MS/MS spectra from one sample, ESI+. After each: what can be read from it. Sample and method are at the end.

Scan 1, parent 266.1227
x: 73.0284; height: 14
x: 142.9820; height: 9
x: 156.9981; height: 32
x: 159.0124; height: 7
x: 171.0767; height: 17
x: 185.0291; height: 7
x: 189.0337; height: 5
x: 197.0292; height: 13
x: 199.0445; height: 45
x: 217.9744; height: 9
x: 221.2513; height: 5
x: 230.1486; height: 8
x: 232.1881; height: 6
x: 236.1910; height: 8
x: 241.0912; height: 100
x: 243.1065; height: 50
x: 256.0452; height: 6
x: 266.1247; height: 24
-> Tentative composition C10H20NO7+. This ion alone may not settle the call. Much of the strong signal is not assigned to this ion. It comes off at 2.8 min.

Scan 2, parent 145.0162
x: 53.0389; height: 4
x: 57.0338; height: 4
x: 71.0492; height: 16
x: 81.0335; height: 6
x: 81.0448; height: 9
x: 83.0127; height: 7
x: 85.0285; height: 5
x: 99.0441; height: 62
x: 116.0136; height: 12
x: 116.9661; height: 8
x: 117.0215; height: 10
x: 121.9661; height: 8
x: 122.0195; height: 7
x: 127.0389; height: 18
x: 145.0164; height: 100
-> Losses from the precursor: CO to 117.0215. By mass alone: 81.0448 C4H5N2+, 81.0335 C5H5O+, 57.0338 C3H5O+, 53.0389 C4H5+. No confident formula. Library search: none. It comes off at 2.8 min.

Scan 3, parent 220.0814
x: 60.0810; height: 12; ann: C3H10N+
x: 84.0444; height: 28; ann: C4H6NO+
x: 86.0963; height: 4; ann: C5H12N+
x: 89.0233; height: 61; ann: C3H5O3+
x: 104.1068; height: 8; ann: C5H14NO+
x: 130.0499; height: 45; ann: C5H8NO3+ loss of C3H6O3
x: 133.0496; height: 7; ann: C5H9O4+ loss of C3H5NO2
x: 148.0967; height: 100; ann: C6H14NO3+ loss of C2O3
x: 161.0443; height: 34; ann: C6H9O5+ loss of C2H5NO
x: 174.0760; height: 8; ann: C7H12NO4+ loss of CH2O2
x: 220.0817; height: 11; ann: C8H14NO6+ (precursor)
-> Ion C8H14NO6+, likely [M+H]+ of C8H13NO6; structure open. Class: Carboxylic acids and derivatives. Confidence 0.71. It comes off at 3.0 min.

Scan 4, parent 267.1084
x: 84.0444; height: 7; ann: C4H6NO+
x: 110.0712; height: 41; ann: C5H8N3+
x: 156.0768; height: 45; ann: C6H10N3O2+
x: 166.0607; height: 10; ann: C7H8N3O2+
x: 176.0819; height: 13; ann: C9H10N3O+ loss of C2H5NO3
x: 221.1031; height: 71; ann: C10H13N4O2+ loss of CH2O2
x: 249.0981; height: 100; ann: C11H13N4O3+ loss of H2O
x: 267.1089; height: 49; ann: C11H15N4O4+ (precursor)
-> [M+H]+ of C11H14N4O4; a weak lead is O=C1CCC(C(=O)NC(Cc2cnc[nH]2)C(=O)O)N1 or something close to it. Class: Carboxylic acids and derivatives. Confidence 0.59. It comes off at 2.6 min.
Candidates for C11H14N4O4 [M+H]+, with the chance of each: O=C1CCC(C(=O)NC(Cc2cnc[nH]2)C(=O)O)N1: 0.59; none of these: 0.41

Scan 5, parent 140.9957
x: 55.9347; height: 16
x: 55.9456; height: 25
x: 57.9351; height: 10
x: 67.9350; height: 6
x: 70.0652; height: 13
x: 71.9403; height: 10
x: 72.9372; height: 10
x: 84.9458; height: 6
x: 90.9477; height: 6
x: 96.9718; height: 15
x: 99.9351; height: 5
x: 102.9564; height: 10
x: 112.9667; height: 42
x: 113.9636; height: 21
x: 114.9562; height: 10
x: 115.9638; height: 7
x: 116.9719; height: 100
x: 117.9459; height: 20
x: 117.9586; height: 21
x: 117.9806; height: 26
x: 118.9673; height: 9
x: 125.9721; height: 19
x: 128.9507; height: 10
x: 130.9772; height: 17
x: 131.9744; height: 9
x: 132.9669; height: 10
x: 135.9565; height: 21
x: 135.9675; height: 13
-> Reads as inorganic or metal-containing ion. Confidence 0.80. It comes off at 3.1 min.

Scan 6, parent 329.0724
x: 57.0338; height: 7; ann: C3H5O+
x: 61.0285; height: 5; ann: C2H5O2+
x: 69.0084; height: 5; ann: C2HN2O+
x: 69.0336; height: 72; ann: C4H5O+
x: 71.0492; height: 11; ann: C4H7O+
x: 73.0283; height: 15; ann: C3H5O2+
x: 81.0336; height: 21; ann: C5H5O+
x: 85.0284; height: 61; ann: C4H5O2+
x: 87.0440; height: 18; ann: C4H7O2+
x: 91.0385; height: 5; ann: C3H7O3+
x: 97.0283; height: 14; ann: C5H5O2+
x: 99.0440; height: 26; ann: C5H7O2+
x: 109.0283; height: 7; ann: C6H5O2+
x: 114.0298; height: 11; ann: C3H4N3O2+
x: 127.0389; height: 41; ann: C6H7O3+
x: 141.0408; height: 7; ann: C4H5N4O2+
x: 142.0247; height: 100; ann: C4H4N3O3+
x: 145.0496; height: 24; ann: C6H9O4+
x: 167.0200; height: 90; ann: C5H3N4O3+
x: 169.0353; height: 5; ann: C5H5N4O3+
x: 185.0304; height: 51; ann: C5H5N4O4+
x: 203.0414; height: 6; ann: C5H7N4O5+
x: 329.0723; height: 76; ann: C11H13N4O8+ (precursor)
-> Tentative composition C11H13N4O8+. Confidence 0.72. It comes off at 2.6 min.

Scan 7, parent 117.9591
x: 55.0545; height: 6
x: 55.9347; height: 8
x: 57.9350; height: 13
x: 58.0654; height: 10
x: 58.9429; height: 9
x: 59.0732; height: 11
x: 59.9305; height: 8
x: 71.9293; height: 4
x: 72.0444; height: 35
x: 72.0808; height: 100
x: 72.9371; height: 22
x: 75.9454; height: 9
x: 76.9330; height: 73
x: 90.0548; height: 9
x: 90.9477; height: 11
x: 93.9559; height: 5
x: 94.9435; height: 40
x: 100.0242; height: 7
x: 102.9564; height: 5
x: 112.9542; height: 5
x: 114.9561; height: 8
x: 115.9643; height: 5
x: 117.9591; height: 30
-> Reads as inorganic or metal-containing ion. Confidence 0.80. It comes off at 3.1 min.

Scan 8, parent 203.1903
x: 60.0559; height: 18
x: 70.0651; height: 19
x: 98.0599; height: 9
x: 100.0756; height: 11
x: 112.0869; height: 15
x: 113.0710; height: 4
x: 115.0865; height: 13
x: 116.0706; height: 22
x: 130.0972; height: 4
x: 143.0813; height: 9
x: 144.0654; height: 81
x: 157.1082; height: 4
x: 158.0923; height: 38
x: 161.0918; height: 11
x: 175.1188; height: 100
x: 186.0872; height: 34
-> No confident formula. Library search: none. It comes off at 2.5 min.

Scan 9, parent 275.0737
x: 106.9216; height: 2
x: 113.0208; height: 11; ann: C3H6NaO3+
x: 167.2061; height: 2
x: 167.8643; height: 2
x: 185.0423; height: 12; ann: C6H10NaO5+ loss of C3H6O3
x: 216.0863; height: 4
x: 220.9461; height: 3
x: 275.0735; height: 100; ann: C9H16NaO8+ (precursor)
-> Ion C9H16NaO8+, likely [M+Na]+ of C9H16O8; structure open. Confidence 0.71. It comes off at 2.7 min.

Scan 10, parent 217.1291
x: 73.0283; height: 2; ann: C3H5O2+
x: 74.9036; height: 2
x: 81.9582; height: 2
x: 84.0807; height: 6; ann: C5H10N+
x: 86.0348; height: 11
x: 113.0454; height: 4
x: 126.1024; height: 6; ann: C6H12N3+ loss of C2H5NO3
x: 127.0864; height: 11; ann: C6H11N2O+ loss of C2H6N2O2
x: 128.0704; height: 2; ann: C6H10NO2+ loss of C2H7N3O
x: 130.0866; height: 3; ann: C6H12NO2+ loss of C2H5N3O
x: 138.0412; height: 5
x: 139.0248; height: 3
x: 144.1131; height: 4; ann: C6H14N3O+ loss of C2H3NO2
x: 145.9297; height: 2
x: 164.0200; height: 9
x: 167.0435; height: 2
x: 175.1082; height: 3; ann: C7H15N2O3+ loss of CH2N2
x: 181.0468; height: 26
x: 189.0887; height: 2
x: 189.1344; height: 20; ann: C7H17N4O2+ loss of CO
x: 199.1190; height: 2; ann: C8H15N4O2+ loss of H2O
x: 200.1028; height: 7; ann: C8H14N3O3+ loss of NH3
x: 217.1293; height: 100; ann: C8H17N4O3+ (precursor)
-> Tentative composition C8H17N4O3+. Confidence 0.64. It comes off at 3.0 min.

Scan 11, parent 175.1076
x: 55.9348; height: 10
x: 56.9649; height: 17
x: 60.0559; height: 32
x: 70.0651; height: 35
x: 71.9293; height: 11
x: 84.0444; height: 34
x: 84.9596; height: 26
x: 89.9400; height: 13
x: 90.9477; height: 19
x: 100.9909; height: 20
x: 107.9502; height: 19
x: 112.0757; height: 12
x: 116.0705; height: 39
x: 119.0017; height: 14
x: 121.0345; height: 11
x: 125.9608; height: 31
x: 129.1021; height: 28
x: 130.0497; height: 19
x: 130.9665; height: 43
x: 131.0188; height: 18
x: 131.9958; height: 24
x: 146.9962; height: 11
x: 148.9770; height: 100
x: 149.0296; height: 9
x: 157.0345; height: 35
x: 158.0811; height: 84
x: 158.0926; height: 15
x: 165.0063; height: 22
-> Ion C7H15N2O3+, likely [M+H]+ of C7H14N2O3; structure open. Much of the strong signal is not assigned to this ion. It comes off at 2.7 min.

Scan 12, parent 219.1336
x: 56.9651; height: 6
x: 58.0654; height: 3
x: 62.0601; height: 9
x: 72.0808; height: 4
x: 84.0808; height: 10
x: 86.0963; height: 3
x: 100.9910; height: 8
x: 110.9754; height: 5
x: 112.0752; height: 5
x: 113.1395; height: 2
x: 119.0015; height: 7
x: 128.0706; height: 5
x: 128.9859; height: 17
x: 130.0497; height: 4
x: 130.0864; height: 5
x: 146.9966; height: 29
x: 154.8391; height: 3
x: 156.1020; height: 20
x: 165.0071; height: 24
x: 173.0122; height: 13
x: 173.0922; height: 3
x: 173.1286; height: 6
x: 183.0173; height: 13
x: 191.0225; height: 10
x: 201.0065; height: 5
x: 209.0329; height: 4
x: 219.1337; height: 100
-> Tentative composition C9H19N2O4+. It comes off at 2.7 min.

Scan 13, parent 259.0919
x: 57.0338; height: 14; ann: C3H5O+
x: 75.0441; height: 4; ann: C3H7O2+
x: 81.0447; height: 6; ann: C4H5N2+
x: 103.0390; height: 24; ann: C4H7O3+
x: 127.0502; height: 100; ann: C5H7N2O2+
x: 142.0247; height: 15
x: 167.0198; height: 16
x: 185.0305; height: 7
x: 259.0932; height: 4; ann: C10H15N2O6+ (precursor)
-> Ion C10H15N2O6+, likely [M+H]+ of C10H14N2O6; structure open. Confidence 0.89. It comes off at 2.6 min.
Candidates for C10H14N2O6 [M+H]+, with the chance of each: Imidazoleacetic acid riboside, O=C(O)Cc1cn(C2OC(CO)C(O)C2O)cn1: 0.45; none of these: 0.55

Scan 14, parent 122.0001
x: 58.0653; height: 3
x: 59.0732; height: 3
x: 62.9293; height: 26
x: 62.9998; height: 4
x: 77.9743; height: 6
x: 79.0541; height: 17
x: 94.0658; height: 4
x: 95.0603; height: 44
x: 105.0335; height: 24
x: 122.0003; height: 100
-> Tentative composition C3H5ClNO2+. Possibly formed in the source. It comes off at 2.5 min.

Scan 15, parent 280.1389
x: 57.9750; height: 5
x: 72.0808; height: 100; ann: C4H10N+
x: 73.0122; height: 6
x: 76.0348; height: 5
x: 90.0555; height: 6; ann: C3H8NO2+
x: 91.9633; height: 5
x: 118.0862; height: 17; ann: C5H12NO2+
x: 123.0529; height: 41
x: 152.0316; height: 17
x: 235.0689; height: 27
x: 262.1288; height: 7; ann: C11H20NO6+ loss of H2O
x: 263.0636; height: 36
x: 280.1369; height: 8; ann: C11H22NO7+ (precursor)
-> Tentative composition C11H22NO7+. Confidence 0.55. It comes off at 2.8 min.
Candidates for C11H21NO7 [M+H]+, with the chance of each: CC(C)C(N)C(=O)OCC1OC(O)C(O)C(O)C1O: 0.13; Fructosyl valine, CC(C)C(NC1(CO)OC(CO)C(O)C1O)C(=O)O: 0.11; N-(1-Deoxy-1-fructosyl)valine, CC(C)C(NCC1(O)OC(CO)C(O)C1O)C(=O)O: 0.03; none of these: 0.73

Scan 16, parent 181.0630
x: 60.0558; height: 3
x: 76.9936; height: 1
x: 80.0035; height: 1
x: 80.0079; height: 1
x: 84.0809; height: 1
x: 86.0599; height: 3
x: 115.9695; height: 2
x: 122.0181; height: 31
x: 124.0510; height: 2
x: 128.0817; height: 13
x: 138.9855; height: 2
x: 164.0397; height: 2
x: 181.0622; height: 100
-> By mass alone: 86.0599 C4H8NO+. No confident formula. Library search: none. It comes off at 2.8 min.

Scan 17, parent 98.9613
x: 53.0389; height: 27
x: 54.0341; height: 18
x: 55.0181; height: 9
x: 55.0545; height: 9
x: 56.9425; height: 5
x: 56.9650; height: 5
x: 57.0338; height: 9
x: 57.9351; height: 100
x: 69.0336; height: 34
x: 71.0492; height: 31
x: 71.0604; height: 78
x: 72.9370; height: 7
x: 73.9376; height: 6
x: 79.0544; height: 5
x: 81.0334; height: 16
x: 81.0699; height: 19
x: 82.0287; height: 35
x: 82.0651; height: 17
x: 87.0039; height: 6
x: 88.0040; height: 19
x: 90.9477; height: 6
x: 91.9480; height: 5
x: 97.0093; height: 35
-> No confident formula. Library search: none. It comes off at 3.1 min.

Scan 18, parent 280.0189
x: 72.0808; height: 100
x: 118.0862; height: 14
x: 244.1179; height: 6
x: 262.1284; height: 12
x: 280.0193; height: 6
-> By mass alone: 72.0808 C4H10N+. Formula candidates: C6H12NNaO8P+ (score 0.38, explains 71%). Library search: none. It comes off at 2.7 min.

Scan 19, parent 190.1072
x: 55.9346; height: 5
x: 72.9370; height: 7
x: 90.9478; height: 8
x: 108.9581; height: 3
x: 110.0712; height: 29
x: 117.9594; height: 6
x: 118.0612; height: 5
x: 118.0862; height: 73; ann: C5H12NO2+ loss of C3H4O2
x: 127.0948; height: 10
x: 144.1016; height: 3; ann: C7H14NO2+ loss of CH2O2
x: 190.1073; height: 100; ann: C8H16NO4+ (precursor)
-> The ion is C8H16NO4+. Class: Carboxylic acids and derivatives. A better scan would help confirm this. Confidence 0.97. It comes off at 2.7 min.

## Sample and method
Organism or sample type: Homo sapiens
Preparation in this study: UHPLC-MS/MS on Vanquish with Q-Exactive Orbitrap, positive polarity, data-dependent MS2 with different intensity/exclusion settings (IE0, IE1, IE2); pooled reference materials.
Material: serum
Method: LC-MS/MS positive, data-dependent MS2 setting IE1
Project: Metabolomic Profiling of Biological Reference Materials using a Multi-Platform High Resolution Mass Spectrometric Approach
